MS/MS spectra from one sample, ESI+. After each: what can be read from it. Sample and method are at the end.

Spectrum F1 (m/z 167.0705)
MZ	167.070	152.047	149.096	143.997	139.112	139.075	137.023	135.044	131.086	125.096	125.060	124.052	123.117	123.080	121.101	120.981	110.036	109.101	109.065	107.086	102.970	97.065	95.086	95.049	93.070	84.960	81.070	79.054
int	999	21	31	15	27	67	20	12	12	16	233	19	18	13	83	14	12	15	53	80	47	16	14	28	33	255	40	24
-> Ion C9H11O3+, likely [M+H]+ of C9H10O3; structure open. Estimated probability 0.81. Eluted at 6.8 min.
Peaks:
167.070 C9H11O3+ (precursor)
139.075 C8H11O2+ loss of CO
137.023 C7H5O3+ loss of C2H6
135.044 C8H7O2+ loss of CH4O
125.060 C7H9O2+ loss of C2H2O
109.065 C7H9O+ loss of C2H2O2
97.065 C6H9O+ loss of C3H2O2
95.086 C7H11+ loss of C2O3
95.049 C6H7O+ loss of C3H4O2
93.070 C7H9+ loss of C2H2O3
81.070 C6H9+ loss of C3H2O3
79.054 C6H7+ loss of C3H4O3
Possible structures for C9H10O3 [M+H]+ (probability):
3-phenyllactic acid, O=C(O)C(O)Cc1ccccc1: 0.06
3-[5-(hydroxymethyl)furan-2-yl]-2-methylprop-2-enal, CC(C=O)=Cc1ccc(CO)o1: 0.04
other: 0.90

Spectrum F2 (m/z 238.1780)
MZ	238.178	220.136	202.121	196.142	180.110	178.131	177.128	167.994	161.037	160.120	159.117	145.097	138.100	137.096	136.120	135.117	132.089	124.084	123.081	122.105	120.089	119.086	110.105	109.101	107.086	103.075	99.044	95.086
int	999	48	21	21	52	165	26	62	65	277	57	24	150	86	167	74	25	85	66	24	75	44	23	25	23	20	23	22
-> The ion is C12H25NNaO2+. This ion alone may not settle the call. Eluted at 6.8 min.

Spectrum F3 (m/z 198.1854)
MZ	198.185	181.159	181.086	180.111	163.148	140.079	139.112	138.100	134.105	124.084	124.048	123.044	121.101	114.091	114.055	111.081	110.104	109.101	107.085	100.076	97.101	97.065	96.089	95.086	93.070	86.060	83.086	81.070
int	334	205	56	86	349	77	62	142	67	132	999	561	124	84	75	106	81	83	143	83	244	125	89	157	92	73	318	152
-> The ion is C12H24NO+. Estimated probability 0.98. Eluted at 6.8 min.
Peaks:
198.185 C12H24NO+ (precursor)
181.159 C12H21O+ loss of NH3
163.148 C12H19+ loss of H2O + NH3
139.112 C9H15O+ loss of C3H9N
114.091 C6H12NO+ loss of C6H12
111.081 C7H11O+ loss of C5H13N
109.101 C8H13+ loss of C4H11NO
107.085 C8H11+ loss of C4H13NO
100.076 C5H10NO+ loss of C7H14
97.101 C7H13+
97.065 C6H9O+
95.086 C7H11+
93.070 C7H9+
86.060 C4H8NO+
83.086 C6H11+
81.070 C6H9+

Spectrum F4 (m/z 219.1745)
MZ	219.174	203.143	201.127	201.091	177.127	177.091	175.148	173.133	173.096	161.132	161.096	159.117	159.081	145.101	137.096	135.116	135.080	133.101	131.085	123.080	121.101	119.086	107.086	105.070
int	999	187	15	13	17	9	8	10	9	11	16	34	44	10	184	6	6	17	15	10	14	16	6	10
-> Ion C15H23O+, likely [M+H]+ of C15H22O; structure open. Estimated probability 0.85. Eluted at 6.9 min.
Peaks:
219.174 C15H23O+ (precursor)
203.143 C14H19O+ loss of CH4
177.127 C12H17O+ loss of C3H6
175.148 C13H19+ loss of C2H4O
173.133 C13H17+ loss of C2H6O
161.132 C12H17+ loss of C3H6O
161.096 C11H13O+ loss of C4H10
159.117 C12H15+ loss of C3H8O
145.101 C11H13+ loss of C4H10O
137.096 C9H13O+ loss of C6H10
133.101 C10H13+ loss of C5H10O
131.085 C10H11+ loss of C5H12O
119.086 C9H11+
105.070 C8H9+
Possible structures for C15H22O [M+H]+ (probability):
Nootkatone, C=C(C)C1CCC2=CC(=O)CC(C)C2(C)C1: 0.12
other: 0.88

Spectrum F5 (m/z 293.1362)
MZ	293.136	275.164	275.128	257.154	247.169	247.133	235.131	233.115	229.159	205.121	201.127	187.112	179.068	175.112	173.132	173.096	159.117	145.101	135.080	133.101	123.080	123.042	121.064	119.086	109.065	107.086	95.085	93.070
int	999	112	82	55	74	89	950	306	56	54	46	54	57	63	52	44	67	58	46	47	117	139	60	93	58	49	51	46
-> Tentative composition C14H22NaO5+. Estimated probability 0.79. Eluted at 6.9 min.
Peaks:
293.136 C14H22NaO5+ (precursor)
235.131 C12H20NaO3+ loss of C2H2O2
233.115 C12H18NaO3+ loss of C2H4O2
205.121 C13H17O2+ loss of CH5NaO3
201.127 C14H17O+ loss of H5NaO4
187.112 C13H15O+
179.068 C8H12NaO3+
175.112 C12H15O+
173.132 C13H17+
173.096 C12H13O+
159.117 C12H15+
145.101 C11H13+
135.080 C9H11O+
133.101 C10H13+
123.042 C5H8NaO2+
121.064 C8H9O+
119.086 C9H11+
109.065 C7H9O+
107.086 C8H11+
95.085 C7H11+
93.070 C7H9+

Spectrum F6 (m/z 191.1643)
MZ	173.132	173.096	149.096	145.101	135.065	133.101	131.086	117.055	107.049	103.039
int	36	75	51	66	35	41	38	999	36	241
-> Unassigned. Eluted at 6.9 min.

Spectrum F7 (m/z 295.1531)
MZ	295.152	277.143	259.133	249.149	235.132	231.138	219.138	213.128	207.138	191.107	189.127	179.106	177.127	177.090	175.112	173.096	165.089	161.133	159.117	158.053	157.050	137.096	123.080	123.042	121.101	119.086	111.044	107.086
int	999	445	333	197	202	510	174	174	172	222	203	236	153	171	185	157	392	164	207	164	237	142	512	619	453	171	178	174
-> Neutral losses: H2O to 277.143, C2H4O2 to 235.132, CH2O2 + H2O to 231.138. By mass alone: 161.133 C12H17+, 159.117 C12H15+, 157.050 C7H9O4+, 137.096 C9H13O+, 119.086 C9H11+, 111.044 C6H7O2+, 107.086 C8H11+. Eluted at 7.0 min.

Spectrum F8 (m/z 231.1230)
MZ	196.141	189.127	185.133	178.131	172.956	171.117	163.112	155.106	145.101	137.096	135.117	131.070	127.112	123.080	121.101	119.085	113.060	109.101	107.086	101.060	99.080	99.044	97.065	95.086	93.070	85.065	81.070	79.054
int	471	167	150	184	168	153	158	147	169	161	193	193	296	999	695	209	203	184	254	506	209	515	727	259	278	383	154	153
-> Ion C11H19O5+, likely [M+H]+ of C11H18O5; structure open. Estimated probability 0.80. Eluted at 7.0 min.
Peaks:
155.106 C9H15O2+ loss of C2H4O3
137.096 C9H13O+ loss of C2H6O4
135.117 C10H15+ loss of CH4O5
131.070 C6H11O3+
127.112 C8H15O+
119.085 C9H11+
113.060 C6H9O2+
109.101 C8H13+
107.086 C8H11+
101.060 C5H9O2+
99.080 C6H11O+
99.044 C5H7O2+
97.065 C6H9O+
95.086 C7H11+
93.070 C7H9+
85.065 C5H9O+
81.070 C6H9+
79.054 C6H7+

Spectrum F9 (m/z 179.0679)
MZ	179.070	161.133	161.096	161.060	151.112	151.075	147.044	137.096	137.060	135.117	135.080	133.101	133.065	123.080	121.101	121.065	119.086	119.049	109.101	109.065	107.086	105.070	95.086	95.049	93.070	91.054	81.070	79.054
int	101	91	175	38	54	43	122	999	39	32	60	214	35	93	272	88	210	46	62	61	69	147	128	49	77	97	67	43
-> Tentative composition C8H12NaO3+. Some main peaks are unassigned, so the spectrum may be mixed. Eluted at 7.0 min.

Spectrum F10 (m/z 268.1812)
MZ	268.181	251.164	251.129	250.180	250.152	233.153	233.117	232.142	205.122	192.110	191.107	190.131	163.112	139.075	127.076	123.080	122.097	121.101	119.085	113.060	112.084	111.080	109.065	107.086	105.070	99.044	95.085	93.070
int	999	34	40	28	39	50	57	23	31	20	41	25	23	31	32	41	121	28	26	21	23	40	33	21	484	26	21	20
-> Tentative composition C17H22N3+. Estimated probability 0.58. Eluted at 7.0 min.
Peaks:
268.181 C17H22N3+ (precursor)
122.097 C8H12N+
119.085 C9H11+
107.086 C8H11+
105.070 C8H9+
95.085 C7H11+
93.070 C7H9+

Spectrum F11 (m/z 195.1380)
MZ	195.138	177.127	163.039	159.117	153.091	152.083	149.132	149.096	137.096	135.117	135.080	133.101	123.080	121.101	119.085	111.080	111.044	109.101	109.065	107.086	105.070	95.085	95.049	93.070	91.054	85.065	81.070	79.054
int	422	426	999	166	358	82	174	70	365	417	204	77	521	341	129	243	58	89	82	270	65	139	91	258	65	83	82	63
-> The ion is C12H19O2+. Estimated probability 0.99. Eluted at 7.0 min.
Peaks:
195.138 C12H19O2+ (precursor)
177.127 C12H17O+ loss of H2O
159.117 C12H15+ loss of 2 H2O
153.091 C9H13O2+ loss of C3H6
149.132 C11H17+ loss of CH2O2
149.096 C10H13O+ loss of C2H6O
137.096 C9H13O+ loss of C3H6O
135.117 C10H15+ loss of C2H4O2
135.080 C9H11O+ loss of C3H8O
133.101 C10H13+ loss of C2H6O2
119.085 C9H11+ loss of C3H8O2
111.080 C7H11O+ loss of C5H8O
111.044 C6H7O2+ loss of C6H12
109.101 C8H13+ loss of C4H6O2
109.065 C7H9O+ loss of C5H10O
107.086 C8H11+ loss of C4H8O2
105.070 C8H9+ loss of C4H10O2
95.085 C7H11+
95.049 C6H7O+
93.070 C7H9+
91.054 C7H7+
85.065 C5H9O+
81.070 C6H9+
79.054 C6H7+

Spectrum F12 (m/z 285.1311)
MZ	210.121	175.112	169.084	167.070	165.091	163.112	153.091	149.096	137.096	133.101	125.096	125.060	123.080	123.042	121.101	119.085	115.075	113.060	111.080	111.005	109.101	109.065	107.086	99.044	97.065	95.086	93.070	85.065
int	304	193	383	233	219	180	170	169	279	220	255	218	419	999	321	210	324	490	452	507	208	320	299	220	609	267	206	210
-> Tentative composition C12H22NaO6+. This ion alone may not settle the call. Estimated probability 0.81. Eluted at 7.2 min.
Peaks:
169.084 C7H14NaO3+
167.070 C9H11O3+
165.091 C10H13O2+
163.112 C11H15O+
153.091 C9H13O2+
149.096 C10H13O+
137.096 C9H13O+
133.101 C10H13+
125.096 C8H13O+
125.060 C7H9O2+
123.042 C5H8NaO2+
119.085 C9H11+
115.075 C6H11O2+
113.060 C6H9O2+
111.080 C7H11O+
111.005 C3H4NaO3+
109.101 C8H13+
109.065 C7H9O+
107.086 C8H11+
99.044 C5H7O2+
97.065 C6H9O+
95.086 C7H11+
93.070 C7H9+
85.065 C5H9O+

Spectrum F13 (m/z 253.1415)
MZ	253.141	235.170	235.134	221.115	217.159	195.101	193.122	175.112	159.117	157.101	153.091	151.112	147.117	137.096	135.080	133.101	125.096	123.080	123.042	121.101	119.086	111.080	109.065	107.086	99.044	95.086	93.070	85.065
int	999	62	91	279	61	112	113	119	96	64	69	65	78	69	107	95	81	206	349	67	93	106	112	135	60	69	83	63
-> Tentative composition C12H22NaO4+. Estimated probability 0.56. Eluted at 7.2 min.
Peaks:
253.141 C12H22NaO4+ (precursor)
221.115 C11H18NaO3+ loss of CH4O
193.122 C12H17O2+ loss of H5NaO2
175.112 C12H15O+ loss of H7NaO3
159.117 C12H15+ loss of H7NaO4
157.101 C12H13+ loss of H9NaO4
153.091 C9H13O2+
151.112 C10H15O+
147.117 C11H15+
137.096 C9H13O+
135.080 C9H11O+
133.101 C10H13+
125.096 C8H13O+
123.042 C5H8NaO2+
119.086 C9H11+
111.080 C7H11O+
109.065 C7H9O+
107.086 C8H11+
99.044 C5H7O2+
95.086 C7H11+
93.070 C7H9+
85.065 C5H9O+

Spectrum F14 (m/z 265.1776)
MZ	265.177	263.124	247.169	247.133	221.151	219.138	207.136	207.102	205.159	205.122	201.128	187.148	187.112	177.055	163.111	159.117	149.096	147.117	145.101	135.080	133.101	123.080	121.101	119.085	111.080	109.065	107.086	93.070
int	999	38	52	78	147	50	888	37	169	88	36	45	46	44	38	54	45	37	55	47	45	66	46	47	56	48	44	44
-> Tentative composition C14H26NaO3+. Estimated probability 0.82. Eluted at 7.3 min.
Peaks:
265.177 C14H26NaO3+ (precursor)
221.151 C12H22NaO2+ loss of C2H4O
207.136 C11H20NaO2+ loss of C3H6O
205.159 C14H21O+ loss of H5NaO2
187.148 C14H19+ loss of H7NaO3
163.111 C11H15O+
159.117 C12H15+
147.117 C11H15+
145.101 C11H13+
135.080 C9H11O+
133.101 C10H13+
119.085 C9H11+
111.080 C7H11O+
109.065 C7H9O+
107.086 C8H11+
93.070 C7H9+

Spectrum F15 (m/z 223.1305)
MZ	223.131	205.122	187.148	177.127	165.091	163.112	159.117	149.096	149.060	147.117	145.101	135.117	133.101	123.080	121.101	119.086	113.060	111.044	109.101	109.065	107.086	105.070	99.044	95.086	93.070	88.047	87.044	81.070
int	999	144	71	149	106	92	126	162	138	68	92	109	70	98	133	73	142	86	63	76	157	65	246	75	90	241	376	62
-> Ion C11H20NaO3+, likely [M+Na]+ of C11H20O3; structure open. This ion alone may not settle the call. Estimated probability 0.83. Eluted at 7.3 min.
Peaks:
223.131 C11H20NaO3+ (precursor)
163.112 C11H15O+ loss of H5NaO2
149.096 C10H13O+ loss of CH7NaO2
147.117 C11H15+ loss of H5NaO3
145.101 C11H13+ loss of H7NaO3
135.117 C10H15+ loss of CH5NaO3
133.101 C10H13+ loss of CH7NaO3
119.086 C9H11+
113.060 C6H9O2+
111.044 C6H7O2+
109.101 C8H13+
109.065 C7H9O+
107.086 C8H11+
105.070 C8H9+
99.044 C5H7O2+
95.086 C7H11+
93.070 C7H9+
87.044 C4H7O2+
81.070 C6H9+

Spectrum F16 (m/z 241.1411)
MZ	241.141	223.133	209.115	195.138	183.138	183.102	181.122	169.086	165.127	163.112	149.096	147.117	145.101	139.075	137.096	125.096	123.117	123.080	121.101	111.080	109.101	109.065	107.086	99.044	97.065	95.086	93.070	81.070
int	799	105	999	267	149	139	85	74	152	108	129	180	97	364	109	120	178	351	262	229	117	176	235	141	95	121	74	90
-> Neutral losses: CH4O to 209.115. By mass alone: 169.086 C9H13O3+. Candidate ion formulas, none certain: C11H22NaO4+ (score 0.20, explains 94%). Eluted at 7.4 min.

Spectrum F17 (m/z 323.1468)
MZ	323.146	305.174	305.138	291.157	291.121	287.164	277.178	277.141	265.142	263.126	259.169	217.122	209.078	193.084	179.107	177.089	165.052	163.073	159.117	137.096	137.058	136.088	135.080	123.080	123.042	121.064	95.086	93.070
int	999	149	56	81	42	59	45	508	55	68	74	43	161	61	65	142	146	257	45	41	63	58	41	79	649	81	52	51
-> Tentative composition C15H24NaO6+. Estimated probability 0.83. Eluted at 7.4 min.
Peaks:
323.146 C15H24NaO6+ (precursor)
291.121 C14H20NaO5+ loss of CH4O
277.141 C14H22NaO4+ loss of CH2O2
263.126 C13H20NaO4+ loss of C2H4O2
217.122 C14H17O2+
209.078 C9H14NaO4+
193.084 C9H14NaO3+
179.107 C11H15O2+
177.089 C9H14NaO2+
165.052 C7H10NaO3+
163.073 C8H12NaO2+
159.117 C12H15+
137.096 C9H13O+
137.058 C6H10NaO2+
135.080 C9H11O+
123.042 C5H8NaO2+
121.064 C8H9O+
95.086 C7H11+
93.070 C7H9+

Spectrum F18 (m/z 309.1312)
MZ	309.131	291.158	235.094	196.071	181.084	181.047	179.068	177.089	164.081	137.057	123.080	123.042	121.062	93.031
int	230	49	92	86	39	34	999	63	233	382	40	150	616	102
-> Tentative composition C14H22NaO6+. This ion alone may not settle the call. Estimated probability 0.69. Eluted at 7.5 min.
Peaks:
309.131 C14H22NaO6+ (precursor)
235.094 C11H16NaO4+ loss of C3H6O2
179.068 C8H12NaO3+
177.089 C9H14NaO2+
137.057 C6H10NaO2+
123.042 C5H8NaO2+
121.062 C6H10NaO+
93.031 C4H6NaO+

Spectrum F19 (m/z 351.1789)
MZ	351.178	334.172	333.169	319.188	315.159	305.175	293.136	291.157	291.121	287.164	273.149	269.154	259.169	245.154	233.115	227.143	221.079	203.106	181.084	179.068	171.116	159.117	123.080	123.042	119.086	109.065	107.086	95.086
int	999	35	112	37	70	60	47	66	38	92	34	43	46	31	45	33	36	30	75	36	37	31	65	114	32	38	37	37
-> Tentative composition C17H28NaO6+. A better scan would help confirm this. Estimated probability 0.73. Eluted at 7.5 min.
Peaks:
351.178 C17H28NaO6+ (precursor)
293.136 C14H22NaO5+ loss of C3H6O
291.157 C15H24NaO4+ loss of C2H4O2
291.121 C14H20NaO5+ loss of C3H8O
273.149 C17H21O3+ loss of H7NaO3
259.169 C17H23O2+ loss of H5NaO4
245.154 C16H21O2+
233.115 C12H18NaO3+
227.143 C16H19O+
221.079 C10H14NaO4+
181.084 C8H14NaO3+
179.068 C8H12NaO3+
171.116 C13H15+
159.117 C12H15+
123.042 C5H8NaO2+
119.086 C9H11+
109.065 C7H9O+
107.086 C8H11+
95.086 C7H11+

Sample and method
Source given for the study: environmental samples
Instrument: Q Exactive
Preparation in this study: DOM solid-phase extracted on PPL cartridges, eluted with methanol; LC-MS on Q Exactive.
Run details: extract: PPL solid-phase extraction, methanol; material: seawater dissolved organic matter (PPL extract); setting: water depth 900 m
Project: DOM - Patagonia Fjord
Accession: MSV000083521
